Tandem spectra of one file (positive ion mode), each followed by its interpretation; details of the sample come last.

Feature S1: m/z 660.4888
660.4907=80 "precursor",217.1788=46 "C12H25O3+",205.1427=47 "C10H21O4+",203.1638=359 "C11H23O3+",191.1273=73 "C9H19O4+"
189.1481=161 "C10H21O3+",175.1326=54 "C9H19O3+",159.1375=457 "C9H19O2+",147.1013=143 "C7H15O3+",145.1219=442 "C8H17O2+"
133.0856=137 "C6H13O3+",131.1062=155 "C7H15O2+",115.1114=65 "C7H15O+",103.0750=269 "C5H11O2+",101.0958=274 "C6H13O+"
101.0593=101 "C5H9O2+",89.0594=999 "C4H9O2+",87.0801=136 "C5H11O+",87.0438=77 "C4H7O2+",83.0852=132 "C6H11+"
73.0645=51 "C4H9O+",69.0697=62 "C5H9+"
Result: Tentatively CCCCCCCCOCCCCOCCOCCOCCOCCOCCOCCOCCOCCOCCOCCO or a related isomer (C32H66O12, [M+NH4]+). Class: Organooxygen compounds. Eluted at 564 s. Collision energy 35.

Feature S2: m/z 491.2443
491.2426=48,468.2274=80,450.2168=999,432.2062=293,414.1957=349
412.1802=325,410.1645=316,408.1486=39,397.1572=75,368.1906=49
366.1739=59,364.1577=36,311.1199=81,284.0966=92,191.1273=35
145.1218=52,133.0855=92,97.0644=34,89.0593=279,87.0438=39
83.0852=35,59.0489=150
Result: By mass alone: 145.1218 C8H17O2+, 133.0855 C6H13O3+, 89.0593 C4H9O2+, 59.0489 C3H7O+. Commonly read as 89.0593 (polyethylene glycol unit), though other structures fit. Tentative formulas, best first: C18H39N2O13+, score 0.27. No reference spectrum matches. Eluted at 564 s. Collision energy 35.

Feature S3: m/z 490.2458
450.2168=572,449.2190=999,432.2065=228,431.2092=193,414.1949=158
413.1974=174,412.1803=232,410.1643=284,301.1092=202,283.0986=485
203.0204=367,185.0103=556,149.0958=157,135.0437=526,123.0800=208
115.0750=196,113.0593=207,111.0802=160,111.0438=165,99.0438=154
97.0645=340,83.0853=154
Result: By mass alone: 149.0958 C10H13O+, 123.0800 C8H11O+, 115.0750 C6H11O2+, 113.0593 C6H9O2+, 111.0802 C7H11O+, 111.0438 C6H7O2+, 99.0438 C5H7O2+, 97.0645 C6H9O+, 83.0853 C6H11+. No formula scored well. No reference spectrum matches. Eluted at 564 s. Collision energy 35.

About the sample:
Source: Homo sapiens
Instrument: Thermo Orbitrap Fusion Lumos Tribrid
Study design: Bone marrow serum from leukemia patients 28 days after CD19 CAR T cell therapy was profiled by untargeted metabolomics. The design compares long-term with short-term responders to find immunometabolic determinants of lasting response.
Material: bone marrow serum
Clinical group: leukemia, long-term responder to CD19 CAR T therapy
Method: reversed-phase positive
Treatment: CD19 CAR T cell therapy
Time: day 28 after CAR T infusion
Dataset: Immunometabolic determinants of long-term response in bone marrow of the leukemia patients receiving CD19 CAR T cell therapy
